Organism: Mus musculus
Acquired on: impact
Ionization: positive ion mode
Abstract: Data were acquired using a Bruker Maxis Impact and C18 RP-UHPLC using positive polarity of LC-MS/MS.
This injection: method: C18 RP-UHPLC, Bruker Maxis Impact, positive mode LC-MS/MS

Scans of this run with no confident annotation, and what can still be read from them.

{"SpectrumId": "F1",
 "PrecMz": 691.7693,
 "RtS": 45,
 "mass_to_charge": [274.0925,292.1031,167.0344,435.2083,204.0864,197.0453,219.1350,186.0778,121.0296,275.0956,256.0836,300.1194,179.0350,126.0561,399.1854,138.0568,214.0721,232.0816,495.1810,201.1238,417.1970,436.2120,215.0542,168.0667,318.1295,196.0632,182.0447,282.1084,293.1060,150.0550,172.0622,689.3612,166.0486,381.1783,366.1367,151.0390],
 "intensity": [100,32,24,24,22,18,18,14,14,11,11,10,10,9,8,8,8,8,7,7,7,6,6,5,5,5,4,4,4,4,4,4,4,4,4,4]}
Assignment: Fragments with one fitting formula: 168.0667 C8H10NO3+, 126.0561 C6H8NO2+. No confident formula. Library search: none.

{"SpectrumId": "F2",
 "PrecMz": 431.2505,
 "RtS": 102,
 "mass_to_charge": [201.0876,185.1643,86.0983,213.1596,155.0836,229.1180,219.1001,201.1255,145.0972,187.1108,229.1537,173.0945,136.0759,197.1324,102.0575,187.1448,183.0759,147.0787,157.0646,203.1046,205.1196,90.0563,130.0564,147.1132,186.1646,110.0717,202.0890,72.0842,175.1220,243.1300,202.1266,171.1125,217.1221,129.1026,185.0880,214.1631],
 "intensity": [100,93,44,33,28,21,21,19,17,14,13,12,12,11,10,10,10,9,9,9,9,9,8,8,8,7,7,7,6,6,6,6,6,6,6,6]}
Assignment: The ion is C19H35N4O7+. This scan alone may not settle the call.

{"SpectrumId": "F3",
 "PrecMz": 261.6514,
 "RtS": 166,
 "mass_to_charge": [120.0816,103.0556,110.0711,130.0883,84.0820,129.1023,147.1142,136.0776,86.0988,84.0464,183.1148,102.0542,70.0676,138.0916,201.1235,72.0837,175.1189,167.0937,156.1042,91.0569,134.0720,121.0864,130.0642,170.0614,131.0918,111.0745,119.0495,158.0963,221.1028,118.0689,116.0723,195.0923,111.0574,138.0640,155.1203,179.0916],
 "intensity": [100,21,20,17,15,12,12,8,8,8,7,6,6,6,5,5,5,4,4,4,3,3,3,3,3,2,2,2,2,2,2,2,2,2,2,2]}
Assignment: No confident formula. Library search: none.

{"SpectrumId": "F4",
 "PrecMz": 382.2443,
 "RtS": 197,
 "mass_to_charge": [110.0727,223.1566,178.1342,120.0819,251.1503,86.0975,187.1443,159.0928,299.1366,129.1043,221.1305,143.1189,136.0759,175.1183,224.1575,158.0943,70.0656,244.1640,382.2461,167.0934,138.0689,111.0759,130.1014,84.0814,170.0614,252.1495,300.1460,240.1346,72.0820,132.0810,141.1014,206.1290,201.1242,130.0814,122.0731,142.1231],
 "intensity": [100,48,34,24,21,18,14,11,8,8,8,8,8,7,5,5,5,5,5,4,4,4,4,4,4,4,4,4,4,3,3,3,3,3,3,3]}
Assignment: [M+H]+ of C18H31N5O4; a weak lead is CCC(C)C(NC(=O)C(Cc1cnc[nH]1)NC(=O)C(N)CC(C)C)C(=O)O or something close to it. Likely class: Polypeptides. Confidence 0.51.
Peak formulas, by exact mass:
- 70.0656 C4H8N+
- 86.0975 C5H12N+
- 143.1189 C7H15N2O+
- 159.0928 C10H11N2+
- 167.0934 C7H11N4O+
- 178.1342 C10H16N3+
- 187.1443 C9H19N2O2+
- 221.1305 C12H17N2O2+
- 223.1566 C11H19N4O+
- 251.1503 C12H19N4O2+
- 382.2461 precursor

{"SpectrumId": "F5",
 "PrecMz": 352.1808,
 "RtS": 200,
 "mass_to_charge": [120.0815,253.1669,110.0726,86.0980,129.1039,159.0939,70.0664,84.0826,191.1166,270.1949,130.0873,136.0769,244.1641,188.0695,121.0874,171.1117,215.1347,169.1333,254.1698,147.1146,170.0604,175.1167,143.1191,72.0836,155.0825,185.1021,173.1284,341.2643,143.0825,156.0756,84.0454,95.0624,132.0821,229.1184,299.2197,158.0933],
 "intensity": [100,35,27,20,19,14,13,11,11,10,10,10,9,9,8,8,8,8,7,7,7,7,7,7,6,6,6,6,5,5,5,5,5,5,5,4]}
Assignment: Fragments with one fitting formula: 155.0825 C7H11N2O2+, 143.1191 C7H15N2O+, 130.0873 C6H12NO2+, 84.0454 C4H6NO+. No confident formula. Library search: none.

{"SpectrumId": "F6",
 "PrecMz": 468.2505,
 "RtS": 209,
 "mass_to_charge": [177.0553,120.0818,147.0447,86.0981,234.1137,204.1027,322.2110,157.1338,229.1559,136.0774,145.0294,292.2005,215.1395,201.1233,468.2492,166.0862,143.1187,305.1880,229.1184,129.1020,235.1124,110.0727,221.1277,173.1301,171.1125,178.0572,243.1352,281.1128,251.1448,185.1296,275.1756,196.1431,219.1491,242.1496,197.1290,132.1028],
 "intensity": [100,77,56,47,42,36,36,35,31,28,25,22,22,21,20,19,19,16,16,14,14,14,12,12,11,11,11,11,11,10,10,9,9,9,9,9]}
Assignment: [M+H]+ of C26H33N3O5; a weak lead is COc1cc(C=CC(=O)NCCCCNCCCNC(=O)C=Cc2ccc(O)cc2)ccc1O or something close to it. Confidence 0.51.
Peak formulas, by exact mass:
- 132.1028 C6H14NO2+
- 143.1187 C7H15N2O+
- 145.0294 C9H5O2+
- 147.0447 C9H7O2+
- 157.1338 C8H17N2O+
- 166.0862 C9H12NO2+
- 173.1301 C8H17N2O2+
- 177.0553 C10H9O3+
- 185.1296 C9H17N2O2+
- 197.1290 C10H17N2O2+
- 201.1233 C9H17N2O3+
- 204.1027 C12H14NO2+
- 215.1395 C10H19N2O3+
- 219.1491 C13H19N2O+
- 229.1184 C10H17N2O4+
- 229.1559 C11H21N2O3+
- 234.1137 C13H16NO3+
- 235.1124 C17H15O+
- 243.1352 C11H19N2O4+
- 251.1448 C18H19O+
- 275.1756 C16H23N2O2+
- 305.1880 C17H25N2O3+
- 468.2492 precursor
Candidates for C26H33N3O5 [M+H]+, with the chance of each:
- COc1cc(C=CC(=O)NCCCN(CCCCN)C(=O)C=Cc2ccc(O)cc2)ccc1O: 10%
- COc1cc(C=CC(=O)N(CCCCN)CCCNC(=O)C=Cc2ccc(O)cc2)ccc1O: 7%
- COc1cc(C=CC(=O)N(CCCN)CCCCNC(=O)C=Cc2ccc(O)cc2)ccc1O: 7%
- COc1cc(C=CC(=O)NCCCNCCCCNC(=O)C=Cc2ccc(O)cc2)ccc1O: 7%
- COc1cc(C=CC(=O)NCCCCNCCCNC(=O)C=Cc2ccc(O)cc2)ccc1O: 6%
- something else: 63%

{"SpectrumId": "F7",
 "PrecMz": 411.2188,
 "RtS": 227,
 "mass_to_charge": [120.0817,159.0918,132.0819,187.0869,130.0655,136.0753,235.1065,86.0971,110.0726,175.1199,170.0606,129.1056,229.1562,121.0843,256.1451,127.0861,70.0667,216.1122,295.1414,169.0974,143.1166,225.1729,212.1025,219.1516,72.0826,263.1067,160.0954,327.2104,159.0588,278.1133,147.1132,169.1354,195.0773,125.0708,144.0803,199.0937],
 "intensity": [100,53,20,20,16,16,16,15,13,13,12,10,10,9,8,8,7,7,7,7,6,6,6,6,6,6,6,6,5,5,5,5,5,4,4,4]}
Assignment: Fragments with one fitting formula: 159.0918 C10H11N2+, 147.1132 C6H15N2O2+, 132.0819 C9H10N+, 130.0655 C9H8N+, 86.0971 C5H12N+. Commonly read as 159.0918 (tryptophan immonium), 130.0655 (indole methylene), 86.0971 (leucine or isoleucine immonium), though other structures fit. No confident formula. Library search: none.

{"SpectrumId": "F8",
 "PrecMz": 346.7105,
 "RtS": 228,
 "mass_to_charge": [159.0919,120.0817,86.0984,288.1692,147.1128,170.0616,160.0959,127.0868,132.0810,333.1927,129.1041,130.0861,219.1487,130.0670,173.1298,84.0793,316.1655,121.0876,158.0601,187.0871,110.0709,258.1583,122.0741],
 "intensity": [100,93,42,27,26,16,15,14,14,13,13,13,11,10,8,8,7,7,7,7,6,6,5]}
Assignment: Fragments with one fitting formula: 132.0810 C9H10N+. No confident formula. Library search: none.

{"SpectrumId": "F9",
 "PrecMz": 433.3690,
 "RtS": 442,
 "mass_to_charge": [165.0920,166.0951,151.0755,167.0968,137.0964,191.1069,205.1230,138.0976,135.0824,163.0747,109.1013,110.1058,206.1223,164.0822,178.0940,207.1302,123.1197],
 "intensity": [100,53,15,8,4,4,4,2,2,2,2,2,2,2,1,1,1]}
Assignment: Ion C28H49O3+, likely [M+H]+ of C28H48O3; structure open. Likely class: Prenol lipids. This scan alone may not settle the call. Confidence 0.89.
Peak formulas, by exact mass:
- 137.0964 C9H13O+
- 151.0755 C9H11O2+
- 165.0920 C10H13O2+
Candidates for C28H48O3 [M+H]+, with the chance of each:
- 13'-Hydroxy-gamma-tocopherol, Cc1c(O)cc2c(c1C)OC(C)(CCCC(C)CCCC(C)CCCC(C)CO)CC2: 28%
- Cc1cc(O)c(C)c2c1OC(C)(CCCC(C)CCCC(C)CCCC(C)CO)CC2 (in silico): 4%
- something else: 68%

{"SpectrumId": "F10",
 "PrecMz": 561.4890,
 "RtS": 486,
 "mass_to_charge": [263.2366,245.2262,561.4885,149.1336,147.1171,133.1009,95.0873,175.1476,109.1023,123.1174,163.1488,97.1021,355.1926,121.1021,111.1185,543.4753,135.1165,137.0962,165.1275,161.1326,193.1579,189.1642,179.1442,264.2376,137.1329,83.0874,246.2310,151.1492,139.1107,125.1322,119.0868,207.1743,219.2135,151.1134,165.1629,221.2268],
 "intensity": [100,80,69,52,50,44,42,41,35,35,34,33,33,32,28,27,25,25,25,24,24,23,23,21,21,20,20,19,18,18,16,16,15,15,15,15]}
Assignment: The ion is C36H65O4+. Likely class: Fatty Acyls. Confidence 1.00.
Peak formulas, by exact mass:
- 97.1021 C7H13+
- 109.1023 C8H13+
- 119.0868 C9H11+
- 121.1021 C9H13+
- 123.1174 C9H15+
- 125.1322 C9H17+
- 133.1009 C10H13+
- 135.1165 C10H15+
- 137.0962 C9H13O+
- 137.1329 C10H17+
- 147.1171 C11H15+
- 149.1336 C11H17+
- 151.1134 C10H15O+
- 151.1492 C11H19+
- 161.1326 C12H17+
- 163.1488 C12H19+
- 165.1275 C11H17O+
- 179.1442 C12H19O+
- 189.1642 C14H21+
- 207.1743 C14H23O+
- 221.2268 C16H29+
- 245.2262 C18H29+
- 561.4885 precursor
